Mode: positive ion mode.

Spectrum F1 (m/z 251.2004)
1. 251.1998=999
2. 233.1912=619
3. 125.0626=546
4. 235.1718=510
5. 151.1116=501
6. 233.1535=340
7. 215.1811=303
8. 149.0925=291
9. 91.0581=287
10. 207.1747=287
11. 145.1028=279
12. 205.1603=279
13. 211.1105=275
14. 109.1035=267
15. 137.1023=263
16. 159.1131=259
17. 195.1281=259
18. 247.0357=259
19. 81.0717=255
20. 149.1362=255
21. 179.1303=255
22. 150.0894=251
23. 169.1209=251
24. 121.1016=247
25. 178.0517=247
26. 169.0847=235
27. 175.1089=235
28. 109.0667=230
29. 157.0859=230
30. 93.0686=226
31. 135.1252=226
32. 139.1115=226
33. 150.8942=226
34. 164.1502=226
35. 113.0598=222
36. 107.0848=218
Composition C16H27O2+; not identified further. Some main peaks are unassigned, so the spectrum may be mixed. Retention 5.0 min.

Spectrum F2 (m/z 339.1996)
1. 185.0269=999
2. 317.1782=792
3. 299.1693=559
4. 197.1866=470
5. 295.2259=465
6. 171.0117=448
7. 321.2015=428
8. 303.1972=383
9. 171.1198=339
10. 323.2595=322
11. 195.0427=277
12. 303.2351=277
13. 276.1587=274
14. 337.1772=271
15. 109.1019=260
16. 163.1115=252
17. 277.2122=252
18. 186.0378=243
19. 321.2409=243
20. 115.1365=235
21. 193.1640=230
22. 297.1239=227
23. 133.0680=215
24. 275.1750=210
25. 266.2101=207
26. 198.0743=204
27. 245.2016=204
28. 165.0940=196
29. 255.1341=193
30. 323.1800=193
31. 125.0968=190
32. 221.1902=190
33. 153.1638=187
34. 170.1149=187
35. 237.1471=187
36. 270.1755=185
Fragments with one fitting formula: 153.1638 C11H21+, 125.0968 C8H13O+, 109.1019 C8H13+. Retention 5.0 min.

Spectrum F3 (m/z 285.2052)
1. 267.1942=999 (C16H27O3+)
2. 249.1864=373 (C16H25O2+)
3. 221.1884=304
4. 127.1122=167 (C8H15O+)
5. 269.2072=153
6. 147.1163=147 (C11H15+)
7. 109.1033=129
8. 156.1081=125
9. 167.1041=108
10. 222.1899=103
11. 285.2057=103 (C16H29O4+ precursor)
12. 96.0922=95
13. 266.2213=93
14. 240.1988=92
15. 268.2315=88
16. 143.0808=87
17. 165.0938=87
18. 107.0888=86
19. 125.1006=85
20. 248.1053=81
21. 250.1574=81
22. 161.1381=78
23. 191.1826=78
24. 197.1549=78 (C12H21O2+)
25. 231.1333=76
26. 177.1307=75
27. 81.0698=74 (C6H9+)
28. 191.1441=74 (C13H19O+)
29. 91.0504=73
30. 149.1298=73
31. 265.1991=73
32. 169.0845=72
33. 211.1470=72
34. 213.1081=71
35. 177.1534=70
36. 194.1600=70
Best ion formula, uncertain: C16H29O4+. Confidence 0.54. Retention 5.1 min.

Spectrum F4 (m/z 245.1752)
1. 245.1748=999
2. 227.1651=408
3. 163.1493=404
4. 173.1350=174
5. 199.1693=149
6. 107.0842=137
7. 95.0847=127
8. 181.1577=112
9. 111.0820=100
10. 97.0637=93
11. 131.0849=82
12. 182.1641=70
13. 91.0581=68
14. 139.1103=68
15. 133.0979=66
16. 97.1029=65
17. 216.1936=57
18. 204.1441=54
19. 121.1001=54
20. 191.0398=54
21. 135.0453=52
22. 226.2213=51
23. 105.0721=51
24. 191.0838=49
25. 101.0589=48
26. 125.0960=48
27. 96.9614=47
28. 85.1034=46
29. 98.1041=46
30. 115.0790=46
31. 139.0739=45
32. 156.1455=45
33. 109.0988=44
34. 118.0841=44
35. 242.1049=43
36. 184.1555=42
Composition C13H25O4+; not identified further. A better scan would help confirm this. Retention 4.9 min.

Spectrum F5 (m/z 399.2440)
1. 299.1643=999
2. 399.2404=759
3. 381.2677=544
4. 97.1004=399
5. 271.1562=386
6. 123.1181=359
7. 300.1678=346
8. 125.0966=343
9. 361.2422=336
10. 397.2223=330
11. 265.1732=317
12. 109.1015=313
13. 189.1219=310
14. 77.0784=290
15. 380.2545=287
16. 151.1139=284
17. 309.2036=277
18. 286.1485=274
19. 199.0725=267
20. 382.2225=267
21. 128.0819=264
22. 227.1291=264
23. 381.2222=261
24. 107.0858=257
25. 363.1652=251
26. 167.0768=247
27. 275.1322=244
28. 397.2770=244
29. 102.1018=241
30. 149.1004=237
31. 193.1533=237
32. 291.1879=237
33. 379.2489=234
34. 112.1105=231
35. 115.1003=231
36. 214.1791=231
Fragments with one fitting formula: 125.0966 C8H13O+, 109.1015 C8H13+, 107.0858 C8H11+, 102.1018 C4H12N3+, 97.1004 C7H13+. Retention 5.2 min.

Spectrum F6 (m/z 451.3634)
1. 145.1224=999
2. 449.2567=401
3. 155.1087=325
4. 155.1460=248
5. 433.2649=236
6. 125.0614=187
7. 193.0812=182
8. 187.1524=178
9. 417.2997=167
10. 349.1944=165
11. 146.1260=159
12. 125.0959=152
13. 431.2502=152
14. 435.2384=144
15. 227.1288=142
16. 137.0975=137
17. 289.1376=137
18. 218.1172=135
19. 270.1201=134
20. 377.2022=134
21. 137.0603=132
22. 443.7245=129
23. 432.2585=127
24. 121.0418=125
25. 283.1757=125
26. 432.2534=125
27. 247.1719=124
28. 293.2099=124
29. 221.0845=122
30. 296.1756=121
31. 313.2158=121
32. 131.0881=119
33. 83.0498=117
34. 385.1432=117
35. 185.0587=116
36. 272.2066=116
Best ion formula, uncertain: C24H51O7+. Some main peaks are unassigned, so the spectrum may be mixed. Retention 4.8 min.

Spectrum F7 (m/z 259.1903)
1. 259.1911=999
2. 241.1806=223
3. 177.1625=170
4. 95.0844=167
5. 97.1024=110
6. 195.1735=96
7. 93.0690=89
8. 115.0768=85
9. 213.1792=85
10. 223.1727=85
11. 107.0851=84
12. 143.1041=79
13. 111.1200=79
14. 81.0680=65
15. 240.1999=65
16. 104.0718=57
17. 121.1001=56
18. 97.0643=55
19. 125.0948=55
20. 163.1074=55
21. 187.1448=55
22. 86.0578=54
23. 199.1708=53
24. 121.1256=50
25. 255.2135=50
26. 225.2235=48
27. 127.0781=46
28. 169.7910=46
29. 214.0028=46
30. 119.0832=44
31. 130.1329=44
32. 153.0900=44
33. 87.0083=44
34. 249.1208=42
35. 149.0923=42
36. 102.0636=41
Composition C14H27O4+; not identified further. A better scan would help confirm this. Retention 5.2 min.

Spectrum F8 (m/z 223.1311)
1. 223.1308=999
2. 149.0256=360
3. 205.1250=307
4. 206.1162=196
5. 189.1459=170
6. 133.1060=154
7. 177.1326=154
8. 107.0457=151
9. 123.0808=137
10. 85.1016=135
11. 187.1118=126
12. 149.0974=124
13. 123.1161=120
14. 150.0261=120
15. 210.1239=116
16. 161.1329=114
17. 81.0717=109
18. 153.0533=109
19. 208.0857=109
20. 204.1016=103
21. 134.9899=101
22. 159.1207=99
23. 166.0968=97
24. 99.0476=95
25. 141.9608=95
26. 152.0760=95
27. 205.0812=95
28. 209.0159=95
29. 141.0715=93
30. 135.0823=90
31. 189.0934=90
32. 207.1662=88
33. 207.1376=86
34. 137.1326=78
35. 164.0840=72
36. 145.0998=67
Composition C11H20NaO3+; not identified further. Another ion of the same compound would help confirm this. Retention 4.6 min.

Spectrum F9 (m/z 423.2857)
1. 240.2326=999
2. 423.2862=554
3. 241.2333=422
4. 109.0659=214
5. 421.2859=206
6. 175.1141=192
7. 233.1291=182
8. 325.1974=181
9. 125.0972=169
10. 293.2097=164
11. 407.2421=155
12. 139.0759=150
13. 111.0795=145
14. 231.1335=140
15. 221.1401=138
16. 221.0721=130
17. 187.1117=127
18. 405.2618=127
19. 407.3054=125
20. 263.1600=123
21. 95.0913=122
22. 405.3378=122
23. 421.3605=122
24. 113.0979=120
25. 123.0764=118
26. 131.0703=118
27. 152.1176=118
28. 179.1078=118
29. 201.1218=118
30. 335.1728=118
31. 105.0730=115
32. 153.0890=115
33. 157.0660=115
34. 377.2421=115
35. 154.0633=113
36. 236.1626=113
Mass differences fit C2H6O to 377.2421. Fragments with one fitting formula: 152.1176 C8H14N3+, 125.0972 C8H13O+. Retention 4.9 min.

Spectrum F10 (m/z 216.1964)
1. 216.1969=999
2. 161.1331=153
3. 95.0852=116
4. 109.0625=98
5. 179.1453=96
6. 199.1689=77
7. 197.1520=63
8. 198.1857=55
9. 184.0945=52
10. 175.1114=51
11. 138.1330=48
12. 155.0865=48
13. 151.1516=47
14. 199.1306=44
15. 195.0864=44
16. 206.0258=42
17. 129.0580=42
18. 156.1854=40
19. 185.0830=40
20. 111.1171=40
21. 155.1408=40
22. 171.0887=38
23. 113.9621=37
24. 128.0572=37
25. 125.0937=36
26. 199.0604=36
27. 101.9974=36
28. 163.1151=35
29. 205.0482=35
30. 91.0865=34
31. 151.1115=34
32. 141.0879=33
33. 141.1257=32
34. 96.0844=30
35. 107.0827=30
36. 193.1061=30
Best ion formula, uncertain: C12H26NO2+. Retention 4.8 min.

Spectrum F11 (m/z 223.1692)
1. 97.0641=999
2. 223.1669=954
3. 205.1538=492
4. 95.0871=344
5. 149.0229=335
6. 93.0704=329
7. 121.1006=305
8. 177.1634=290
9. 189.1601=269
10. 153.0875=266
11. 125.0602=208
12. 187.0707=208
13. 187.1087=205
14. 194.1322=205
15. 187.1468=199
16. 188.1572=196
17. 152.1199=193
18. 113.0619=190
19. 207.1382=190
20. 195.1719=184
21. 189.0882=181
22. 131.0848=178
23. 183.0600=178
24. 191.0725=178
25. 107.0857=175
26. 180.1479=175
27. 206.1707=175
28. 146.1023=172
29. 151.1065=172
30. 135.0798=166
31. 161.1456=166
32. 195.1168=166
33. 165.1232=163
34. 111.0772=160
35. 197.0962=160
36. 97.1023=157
Mass differences fit 2 H2O to 187.1468, CH2O2 to 177.1634. Fragments with one fitting formula: 125.0602 C7H9O2+, 121.1006 C9H13+, 107.0857 C8H11+, 93.0704 C7H9+. Retention 5.3 min.

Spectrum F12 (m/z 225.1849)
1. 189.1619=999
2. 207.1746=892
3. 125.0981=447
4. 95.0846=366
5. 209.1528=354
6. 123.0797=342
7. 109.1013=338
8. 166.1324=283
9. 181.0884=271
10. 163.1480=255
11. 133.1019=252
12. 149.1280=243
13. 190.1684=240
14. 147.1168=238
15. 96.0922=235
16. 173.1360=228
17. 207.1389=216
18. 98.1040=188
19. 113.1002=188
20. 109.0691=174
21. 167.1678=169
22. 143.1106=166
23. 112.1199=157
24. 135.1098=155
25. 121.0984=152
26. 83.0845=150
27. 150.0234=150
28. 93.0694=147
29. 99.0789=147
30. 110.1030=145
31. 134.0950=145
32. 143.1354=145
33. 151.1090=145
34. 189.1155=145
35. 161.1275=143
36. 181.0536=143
Composition C14H25O2+; not identified further. Some main peaks are unassigned, so the spectrum may be mixed. Retention 5.2 min.

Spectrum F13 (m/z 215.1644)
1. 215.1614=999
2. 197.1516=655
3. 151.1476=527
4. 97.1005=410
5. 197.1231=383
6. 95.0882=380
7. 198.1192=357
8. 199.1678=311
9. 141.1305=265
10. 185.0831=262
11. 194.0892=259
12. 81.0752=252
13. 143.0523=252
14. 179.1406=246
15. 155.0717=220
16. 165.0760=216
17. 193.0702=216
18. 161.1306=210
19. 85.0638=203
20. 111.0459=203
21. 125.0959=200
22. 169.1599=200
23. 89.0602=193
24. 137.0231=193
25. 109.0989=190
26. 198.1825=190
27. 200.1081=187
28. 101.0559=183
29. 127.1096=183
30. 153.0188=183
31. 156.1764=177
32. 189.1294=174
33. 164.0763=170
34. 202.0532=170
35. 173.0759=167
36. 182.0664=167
Mass differences fit CH2O2 + H2O to 151.1476. Fragments with one fitting formula: 151.1476 C11H19+, 97.1005 C7H13+, 89.0602 C4H9O2+. Commonly read as 89.0602 (polyethylene glycol unit), though other structures fit. Retention 4.8 min.

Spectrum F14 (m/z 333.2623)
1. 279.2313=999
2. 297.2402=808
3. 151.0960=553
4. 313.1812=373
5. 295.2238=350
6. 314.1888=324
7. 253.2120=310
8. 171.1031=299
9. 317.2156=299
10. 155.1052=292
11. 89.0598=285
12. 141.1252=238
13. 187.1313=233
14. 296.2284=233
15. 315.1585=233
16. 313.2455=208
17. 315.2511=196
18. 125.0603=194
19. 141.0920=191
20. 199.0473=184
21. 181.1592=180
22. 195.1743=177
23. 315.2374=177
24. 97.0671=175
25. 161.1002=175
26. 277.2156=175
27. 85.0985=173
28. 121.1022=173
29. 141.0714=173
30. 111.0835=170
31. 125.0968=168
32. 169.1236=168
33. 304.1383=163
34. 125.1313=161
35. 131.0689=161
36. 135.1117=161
Mass differences fit H2O to 315.2511, 2 H2O to 297.2402, 3 H2O to 279.2313. Fragments with one fitting formula: 125.0968 C8H13O+, 125.0603 C7H9O2+, 121.1022 C9H13+, 89.0598 C4H9O2+. Commonly read as 89.0598 (polyethylene glycol unit), though other structures fit. Retention 5.2 min.

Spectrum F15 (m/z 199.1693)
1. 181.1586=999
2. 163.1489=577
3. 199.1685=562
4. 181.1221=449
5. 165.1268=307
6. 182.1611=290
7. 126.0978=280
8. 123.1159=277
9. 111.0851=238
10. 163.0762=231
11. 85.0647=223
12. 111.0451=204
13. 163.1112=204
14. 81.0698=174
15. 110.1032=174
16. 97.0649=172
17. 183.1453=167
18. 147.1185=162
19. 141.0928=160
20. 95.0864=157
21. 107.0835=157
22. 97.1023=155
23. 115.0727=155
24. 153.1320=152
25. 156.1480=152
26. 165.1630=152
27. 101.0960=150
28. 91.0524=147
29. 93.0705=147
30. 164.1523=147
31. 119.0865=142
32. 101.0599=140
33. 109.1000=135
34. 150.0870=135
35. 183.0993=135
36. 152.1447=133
Composition C12H23O2+; not identified further. Retention 4.6 min.

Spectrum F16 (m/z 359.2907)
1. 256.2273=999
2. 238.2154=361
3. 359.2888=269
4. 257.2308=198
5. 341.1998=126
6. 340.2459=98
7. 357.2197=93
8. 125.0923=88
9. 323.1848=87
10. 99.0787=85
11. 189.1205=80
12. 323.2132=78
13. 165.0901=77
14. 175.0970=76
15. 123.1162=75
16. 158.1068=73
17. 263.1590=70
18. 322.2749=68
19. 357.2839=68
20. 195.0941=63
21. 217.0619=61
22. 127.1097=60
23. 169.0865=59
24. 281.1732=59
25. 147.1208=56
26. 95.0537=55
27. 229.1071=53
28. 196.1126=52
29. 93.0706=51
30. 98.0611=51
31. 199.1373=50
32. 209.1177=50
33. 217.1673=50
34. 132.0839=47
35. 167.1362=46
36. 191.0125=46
Fragments with one fitting formula: 123.1162 C9H15+, 98.0611 C5H8NO+, 93.0706 C7H9+. Formula candidates: C19H39N2O4+ (score 0.25, explains 35%). Retention 4.6 min.

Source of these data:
Listed for the study as a whole: Homo sapiens, environmental samples
Acquired on: maXis
Preparation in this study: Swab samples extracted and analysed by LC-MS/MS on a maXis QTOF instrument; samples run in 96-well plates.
Material: house wall surface
Study: Amazon skin and environmental samples
